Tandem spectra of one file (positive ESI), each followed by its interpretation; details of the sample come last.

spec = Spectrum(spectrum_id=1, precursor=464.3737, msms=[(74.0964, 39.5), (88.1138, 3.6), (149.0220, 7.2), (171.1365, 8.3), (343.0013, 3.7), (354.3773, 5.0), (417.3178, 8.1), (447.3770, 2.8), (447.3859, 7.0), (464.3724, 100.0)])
Low-mass fragments fit 74.0964 C4H12N+. Tentative formulas, best first: C28H50NO4+ 0.31. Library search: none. RT = 382 s

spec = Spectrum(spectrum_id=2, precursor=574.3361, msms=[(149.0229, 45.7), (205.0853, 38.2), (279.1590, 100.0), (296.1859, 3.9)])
Tentative formulas, best first: C30H49NNaO8+ 0.28; C32H48NO8+ 0.17. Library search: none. RT = 245 s

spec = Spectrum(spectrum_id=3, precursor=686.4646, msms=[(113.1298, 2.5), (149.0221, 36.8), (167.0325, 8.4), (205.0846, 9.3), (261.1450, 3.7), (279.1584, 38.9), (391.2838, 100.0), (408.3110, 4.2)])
Tentative composition C40H64NO8+. This ion alone may not settle the call. Estimated probability 0.53. RT = 615 s.
Fragment ions: 408.3110 = C24H42NO4+; 391.2838 = C24H39O4+; 279.1584 = C16H23O4+; 205.0846 = C12H13O3+; 167.0325 = C8H7O4+; 149.0221 = C8H5O3+

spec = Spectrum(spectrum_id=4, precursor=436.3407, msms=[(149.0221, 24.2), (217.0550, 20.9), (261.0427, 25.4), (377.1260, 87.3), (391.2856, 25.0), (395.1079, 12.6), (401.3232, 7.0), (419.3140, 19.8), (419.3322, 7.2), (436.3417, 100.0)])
Tentative composition C26H46NO4+. This spectrum alone may not be enough to confirm it. RT = 591 s

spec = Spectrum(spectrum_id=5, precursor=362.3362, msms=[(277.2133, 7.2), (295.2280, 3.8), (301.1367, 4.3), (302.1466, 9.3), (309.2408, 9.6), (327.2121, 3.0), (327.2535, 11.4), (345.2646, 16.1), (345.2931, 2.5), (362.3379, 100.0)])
No formula scored well. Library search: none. RT = 286 s

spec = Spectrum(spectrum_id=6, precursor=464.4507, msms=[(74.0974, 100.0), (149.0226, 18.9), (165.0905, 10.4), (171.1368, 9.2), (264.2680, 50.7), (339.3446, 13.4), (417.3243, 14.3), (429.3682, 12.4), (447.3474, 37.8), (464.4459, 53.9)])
Low-mass fragments fit 74.0974 C4H12N+. No formula scored well. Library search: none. RT = 328 s

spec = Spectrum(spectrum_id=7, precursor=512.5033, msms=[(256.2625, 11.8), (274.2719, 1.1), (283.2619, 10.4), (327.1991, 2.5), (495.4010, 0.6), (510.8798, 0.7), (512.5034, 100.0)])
Tentative composition C32H66NO3+. Estimated probability 0.87. RT = 447 s.
Fragment ions: 512.5034 = precursor; 283.2619 = C18H35O2+; 274.2719 = C16H36NO2+; 256.2625 = C16H34NO+

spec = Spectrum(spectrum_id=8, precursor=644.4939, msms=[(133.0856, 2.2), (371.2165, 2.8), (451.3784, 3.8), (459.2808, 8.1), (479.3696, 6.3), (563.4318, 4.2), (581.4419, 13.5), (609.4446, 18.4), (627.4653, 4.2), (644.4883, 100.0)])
Losses from the precursor: NH3 to 627.4653. No formula scored well. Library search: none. RT = 263 s

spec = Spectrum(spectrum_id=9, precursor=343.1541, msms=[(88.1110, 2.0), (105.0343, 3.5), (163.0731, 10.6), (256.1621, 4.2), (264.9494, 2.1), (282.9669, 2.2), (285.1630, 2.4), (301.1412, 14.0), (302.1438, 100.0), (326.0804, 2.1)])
Tentative composition C20H23O5+. Some main peaks are unassigned, so the spectrum may be mixed. RT = 477 s

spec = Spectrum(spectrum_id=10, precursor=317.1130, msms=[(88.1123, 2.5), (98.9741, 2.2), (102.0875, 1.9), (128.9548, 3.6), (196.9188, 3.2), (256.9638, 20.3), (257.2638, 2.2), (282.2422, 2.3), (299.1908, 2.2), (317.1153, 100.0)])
Low-mass fragments fit 88.1123 C5H14N+. No formula scored well. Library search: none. RT = 480 s

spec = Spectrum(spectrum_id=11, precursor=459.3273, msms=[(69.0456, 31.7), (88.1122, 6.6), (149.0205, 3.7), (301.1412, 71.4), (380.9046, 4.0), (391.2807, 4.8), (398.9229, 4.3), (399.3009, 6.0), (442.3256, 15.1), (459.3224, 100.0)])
Low-mass fragments fit 88.1122 C5H14N+, 69.0456 C3H5N2+. No formula scored well. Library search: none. RT = 701 s

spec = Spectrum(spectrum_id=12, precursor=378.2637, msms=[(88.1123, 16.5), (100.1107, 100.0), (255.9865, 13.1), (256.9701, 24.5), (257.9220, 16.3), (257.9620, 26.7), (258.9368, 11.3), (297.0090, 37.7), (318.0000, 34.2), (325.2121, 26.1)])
Low-mass fragments fit 100.1107 C6H14N+, 88.1123 C5H14N+. No formula scored well. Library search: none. RT = 541 s

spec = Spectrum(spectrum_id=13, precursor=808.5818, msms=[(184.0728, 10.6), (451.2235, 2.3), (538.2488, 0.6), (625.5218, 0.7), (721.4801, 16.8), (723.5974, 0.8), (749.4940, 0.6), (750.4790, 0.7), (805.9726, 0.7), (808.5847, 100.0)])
Tentative composition C44H84NNaO8P+. RT = 376 s.
Fragment ions: 808.5847 = precursor; 721.4801 = C39H71NaO8P+; 625.5218 = C41H69O4+; 451.2235 = C22H37NaO6P+

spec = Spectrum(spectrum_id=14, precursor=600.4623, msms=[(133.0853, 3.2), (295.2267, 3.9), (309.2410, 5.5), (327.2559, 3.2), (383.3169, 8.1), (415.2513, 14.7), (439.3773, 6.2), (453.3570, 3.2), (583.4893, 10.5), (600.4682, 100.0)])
No formula scored well. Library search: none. RT = 527 s

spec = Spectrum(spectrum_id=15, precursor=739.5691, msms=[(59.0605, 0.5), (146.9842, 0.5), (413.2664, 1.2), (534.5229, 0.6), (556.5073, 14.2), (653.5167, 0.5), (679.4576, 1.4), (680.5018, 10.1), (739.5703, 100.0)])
Ion C40H81N2NaO6P+, likely [M+Na]+ of C40H81N2O6P; structure open. Class: Sphingolipids. Estimated probability 0.87. RT = 341 s.
Fragment ions: 739.5703 = precursor; 680.5018 = C37H72NNaO6P+

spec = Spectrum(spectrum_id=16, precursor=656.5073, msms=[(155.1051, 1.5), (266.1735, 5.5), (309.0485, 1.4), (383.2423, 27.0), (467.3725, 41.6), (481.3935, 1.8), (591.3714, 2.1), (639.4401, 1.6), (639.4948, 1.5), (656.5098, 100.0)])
Tentative composition C37H70NO8+. RT = 265 s.
Fragment ions: 656.5098 = precursor; 467.3725 = C28H51O5+; 383.2423 = C21H35O6+; 266.1735 = C15H24NO3+

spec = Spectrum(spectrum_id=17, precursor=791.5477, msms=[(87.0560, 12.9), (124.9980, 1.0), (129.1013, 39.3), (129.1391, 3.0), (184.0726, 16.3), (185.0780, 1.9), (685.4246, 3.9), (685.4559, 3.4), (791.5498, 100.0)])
Low-mass fragments fit 129.1391 C7H17N2+, 87.0560 C3H7N2O+. No formula scored well. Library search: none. RT = 457 s

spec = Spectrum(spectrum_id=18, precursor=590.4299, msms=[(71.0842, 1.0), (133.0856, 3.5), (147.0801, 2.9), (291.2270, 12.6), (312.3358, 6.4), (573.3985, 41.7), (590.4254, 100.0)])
Tentatively CCCCCCCCCc1ccc(OCCOCCOCCOCCOCCOCCOCCOCCO)cc1 or a related isomer (C31H56O9, [M+NH4]+). Estimated probability 0.52. RT = 554 s.
Ranked candidates for C31H56O9 [M+NH4]+: 43% CCCCCCCCCc1ccc(OCCOCCOCCOCCOCCOCCOCCOCCO)cc1; 11% CCCCCCC(C)(C)c1ccc(OCCOCCOCCOCCOCCOCCOCCOCCO)cc1; 4% CCCCC(CCCC)c1ccc(OCCOCCOCCOCCOCCOCCOCCOCCO)cc1; 4% CCC(C)CCC(CC)c1ccc(OCCOCCOCCOCCOCCOCCOCCOCCO)cc1; 38% something else
Fragment ions: 590.4254 = precursor; 573.3985 = C31H57O9+; 147.0801 = C10H11O+

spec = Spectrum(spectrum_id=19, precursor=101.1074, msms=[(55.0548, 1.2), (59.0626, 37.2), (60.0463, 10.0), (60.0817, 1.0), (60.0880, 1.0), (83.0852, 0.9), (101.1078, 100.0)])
Ion C5H13N2+, likely [M+H]+ of C5H12N2; structure open. RT = 349 s

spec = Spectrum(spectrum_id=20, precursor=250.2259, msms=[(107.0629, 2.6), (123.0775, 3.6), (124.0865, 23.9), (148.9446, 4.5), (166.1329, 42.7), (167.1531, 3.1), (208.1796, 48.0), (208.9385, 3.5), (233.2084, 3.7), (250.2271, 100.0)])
Ion C15H28N3+, likely [M+H]+ of C15H27N3; structure open. Estimated probability 0.71. RT = 596 s.
Fragment ions: 250.2271 = precursor; 208.1796 = C12H22N3+; 167.1531 = C10H19N2+; 166.1329 = C9H16N3+; 124.0865 = C6H10N3+

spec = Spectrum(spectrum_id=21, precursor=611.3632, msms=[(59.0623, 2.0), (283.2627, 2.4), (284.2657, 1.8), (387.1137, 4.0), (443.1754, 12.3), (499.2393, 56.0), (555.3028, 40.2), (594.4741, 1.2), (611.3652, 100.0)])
Tentative composition C40H52O3P+. Estimated probability 0.66. RT = 354 s.
Ranked candidates for C40H51O3P [M+H]+: 10% CC(C)(C)c1ccc(OP(Oc2ccc(-c3ccccc3)cc2)Oc2ccc(C(C)(C)C)cc2C(C)(C)C)c(C(C)(C)C)c1 (in silico); 90% something else
Fragment ions: 611.3652 = precursor; 555.3028 = C36H44O3P+; 499.2393 = C32H36O3P+; 443.1754 = C28H28O3P+; 387.1137 = C24H20O3P+

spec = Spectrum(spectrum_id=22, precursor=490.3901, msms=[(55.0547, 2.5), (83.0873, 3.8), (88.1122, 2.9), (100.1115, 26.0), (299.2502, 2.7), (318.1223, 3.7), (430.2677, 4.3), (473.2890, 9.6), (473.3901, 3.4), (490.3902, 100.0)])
Tentative composition C30H52NO4+. Estimated probability 0.68. RT = 483 s.
Fragment ions: 490.3902 = precursor; 100.1115 = C6H14N+; 88.1122 = C5H14N+; 55.0547 = C4H7+

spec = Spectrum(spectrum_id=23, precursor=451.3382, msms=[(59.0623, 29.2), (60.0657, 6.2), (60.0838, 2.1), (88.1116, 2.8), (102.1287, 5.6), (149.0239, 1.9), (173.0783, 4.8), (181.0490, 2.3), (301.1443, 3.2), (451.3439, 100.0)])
Low-mass fragments fit 102.1287 C6H16N+, 88.1116 C5H14N+. No formula scored well. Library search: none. RT = 450 s

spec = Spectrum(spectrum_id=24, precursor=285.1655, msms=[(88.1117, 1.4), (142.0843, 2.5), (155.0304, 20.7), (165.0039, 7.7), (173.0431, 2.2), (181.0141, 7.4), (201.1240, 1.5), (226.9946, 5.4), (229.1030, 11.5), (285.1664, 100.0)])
Losses from the precursor: C4H8 to 229.1030. Low-mass fragments fit 88.1117 C5H14N+. No formula scored well. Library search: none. RT = 571 s

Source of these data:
Material: lipid standards
Run type: standard
Method: QTOF positive mode
Data set: Metabolomics Workbench ST000684 - GNPS - Effect of fatty acids on macrophage (wild type versus knockout) lipid levels
Tags: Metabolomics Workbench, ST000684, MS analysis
